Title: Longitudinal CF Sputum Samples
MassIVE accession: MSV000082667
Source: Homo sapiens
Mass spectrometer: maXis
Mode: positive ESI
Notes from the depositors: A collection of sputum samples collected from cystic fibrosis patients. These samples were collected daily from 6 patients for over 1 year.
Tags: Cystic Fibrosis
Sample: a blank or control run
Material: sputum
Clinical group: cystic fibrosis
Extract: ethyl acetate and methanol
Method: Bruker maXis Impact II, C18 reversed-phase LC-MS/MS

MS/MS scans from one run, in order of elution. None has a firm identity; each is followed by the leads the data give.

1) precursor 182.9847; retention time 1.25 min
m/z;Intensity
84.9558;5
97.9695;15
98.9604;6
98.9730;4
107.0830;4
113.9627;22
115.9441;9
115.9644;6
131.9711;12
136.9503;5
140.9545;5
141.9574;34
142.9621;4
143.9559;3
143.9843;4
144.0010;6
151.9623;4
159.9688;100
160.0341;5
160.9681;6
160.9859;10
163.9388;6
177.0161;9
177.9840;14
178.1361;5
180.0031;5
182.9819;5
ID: Likely inorganic or metal-containing ion. Confidence 0.80.

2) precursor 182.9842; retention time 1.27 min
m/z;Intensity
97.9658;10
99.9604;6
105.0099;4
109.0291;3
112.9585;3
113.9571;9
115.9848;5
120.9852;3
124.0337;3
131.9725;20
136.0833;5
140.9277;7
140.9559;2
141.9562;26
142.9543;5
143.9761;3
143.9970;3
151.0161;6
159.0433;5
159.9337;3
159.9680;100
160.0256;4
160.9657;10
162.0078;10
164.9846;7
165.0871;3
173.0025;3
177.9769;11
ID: Likely inorganic or metal-containing ion. A better scan would help confirm this. Confidence 0.78.

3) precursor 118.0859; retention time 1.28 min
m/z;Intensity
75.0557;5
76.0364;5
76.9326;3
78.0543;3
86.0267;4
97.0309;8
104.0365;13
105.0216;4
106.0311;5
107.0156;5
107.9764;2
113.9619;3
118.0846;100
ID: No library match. Formula: undetermined. Small ions: 78.0543 C2H8NO2+, 75.0557 C2H7N2O+.

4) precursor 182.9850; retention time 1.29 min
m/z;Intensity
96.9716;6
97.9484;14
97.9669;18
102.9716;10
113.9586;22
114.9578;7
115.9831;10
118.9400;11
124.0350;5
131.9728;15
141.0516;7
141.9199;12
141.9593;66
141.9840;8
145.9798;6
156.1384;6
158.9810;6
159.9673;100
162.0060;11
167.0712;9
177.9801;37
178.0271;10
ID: Likely inorganic or metal-containing ion. Confidence 0.80.

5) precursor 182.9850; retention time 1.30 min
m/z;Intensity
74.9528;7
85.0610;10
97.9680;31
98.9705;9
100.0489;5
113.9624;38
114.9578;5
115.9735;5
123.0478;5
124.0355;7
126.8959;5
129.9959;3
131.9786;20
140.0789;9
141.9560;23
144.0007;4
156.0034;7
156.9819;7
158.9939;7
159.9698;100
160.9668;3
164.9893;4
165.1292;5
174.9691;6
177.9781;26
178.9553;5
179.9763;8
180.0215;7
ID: Likely inorganic or metal-containing ion. Confidence 0.80.

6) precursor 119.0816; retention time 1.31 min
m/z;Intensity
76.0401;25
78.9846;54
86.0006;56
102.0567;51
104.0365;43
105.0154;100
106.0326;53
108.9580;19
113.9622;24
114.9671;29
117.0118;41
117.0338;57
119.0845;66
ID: Ion formula probably C4H11N2O2+. This ion alone may not settle the call.

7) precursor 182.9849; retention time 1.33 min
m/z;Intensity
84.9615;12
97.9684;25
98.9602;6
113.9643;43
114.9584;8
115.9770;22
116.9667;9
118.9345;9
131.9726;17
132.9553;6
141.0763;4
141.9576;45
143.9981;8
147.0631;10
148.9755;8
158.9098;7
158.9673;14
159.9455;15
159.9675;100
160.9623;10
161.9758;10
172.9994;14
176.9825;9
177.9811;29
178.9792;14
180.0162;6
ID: Likely inorganic or metal-containing ion. Confidence 0.80.

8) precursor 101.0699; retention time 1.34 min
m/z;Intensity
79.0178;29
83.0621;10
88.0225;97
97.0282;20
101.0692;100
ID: C4H9N2O+; most likely C4H8N2O as [M+H]+. No structure assigned. Some main peaks are unassigned, so the spectrum may be mixed.

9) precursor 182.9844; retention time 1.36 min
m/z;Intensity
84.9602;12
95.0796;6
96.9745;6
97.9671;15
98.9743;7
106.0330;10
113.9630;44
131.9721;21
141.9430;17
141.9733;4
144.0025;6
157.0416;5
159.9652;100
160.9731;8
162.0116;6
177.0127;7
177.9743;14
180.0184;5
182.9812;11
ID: Likely inorganic or metal-containing ion. Confidence 0.80.

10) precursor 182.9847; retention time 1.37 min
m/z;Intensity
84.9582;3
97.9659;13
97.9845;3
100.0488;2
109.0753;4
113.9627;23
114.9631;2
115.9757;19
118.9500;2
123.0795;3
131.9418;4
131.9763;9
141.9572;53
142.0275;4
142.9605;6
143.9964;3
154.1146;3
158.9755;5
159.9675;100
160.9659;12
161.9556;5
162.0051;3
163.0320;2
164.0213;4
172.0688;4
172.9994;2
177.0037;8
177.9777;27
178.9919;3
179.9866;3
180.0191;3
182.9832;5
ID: Likely inorganic or metal-containing ion. Confidence 0.80.

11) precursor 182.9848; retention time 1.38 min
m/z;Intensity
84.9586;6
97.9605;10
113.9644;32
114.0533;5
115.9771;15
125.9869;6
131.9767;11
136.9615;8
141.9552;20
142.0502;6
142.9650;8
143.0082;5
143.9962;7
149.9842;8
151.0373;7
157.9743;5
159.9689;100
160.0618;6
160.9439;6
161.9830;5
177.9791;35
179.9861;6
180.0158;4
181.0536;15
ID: Likely inorganic or metal-containing ion. Confidence 0.80.

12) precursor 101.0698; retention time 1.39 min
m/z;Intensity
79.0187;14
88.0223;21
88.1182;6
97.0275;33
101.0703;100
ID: C4H9N2O+; most likely C4H8N2O as [M+H]+. No structure assigned.

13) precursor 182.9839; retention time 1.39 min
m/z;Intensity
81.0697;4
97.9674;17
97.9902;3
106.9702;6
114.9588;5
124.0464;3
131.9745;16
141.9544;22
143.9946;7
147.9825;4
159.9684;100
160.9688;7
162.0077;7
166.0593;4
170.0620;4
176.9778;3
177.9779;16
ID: Likely inorganic or metal-containing ion. Confidence 0.80.

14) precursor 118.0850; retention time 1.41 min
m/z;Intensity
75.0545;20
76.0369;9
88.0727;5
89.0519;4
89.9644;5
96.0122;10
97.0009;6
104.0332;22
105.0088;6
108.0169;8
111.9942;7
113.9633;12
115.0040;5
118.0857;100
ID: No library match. Formula: undetermined. Mass differences fit C3H6 to 76.0369. Small ions: 75.0545 C2H7N2O+.

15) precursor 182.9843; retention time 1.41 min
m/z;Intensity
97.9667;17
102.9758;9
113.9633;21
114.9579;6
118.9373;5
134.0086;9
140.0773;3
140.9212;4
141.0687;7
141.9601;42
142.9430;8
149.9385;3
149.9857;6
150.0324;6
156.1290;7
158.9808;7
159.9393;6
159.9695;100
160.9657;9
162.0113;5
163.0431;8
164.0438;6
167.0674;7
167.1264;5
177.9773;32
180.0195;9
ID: Likely inorganic or metal-containing ion. Confidence 0.80.

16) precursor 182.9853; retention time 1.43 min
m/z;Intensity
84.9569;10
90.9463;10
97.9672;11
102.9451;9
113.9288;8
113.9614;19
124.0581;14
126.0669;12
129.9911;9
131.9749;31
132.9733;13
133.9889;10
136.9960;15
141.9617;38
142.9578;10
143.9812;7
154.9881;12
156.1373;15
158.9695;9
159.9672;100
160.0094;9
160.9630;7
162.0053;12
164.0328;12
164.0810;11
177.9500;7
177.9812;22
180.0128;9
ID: Likely inorganic or metal-containing ion. A better scan would help confirm this. Confidence 0.78.
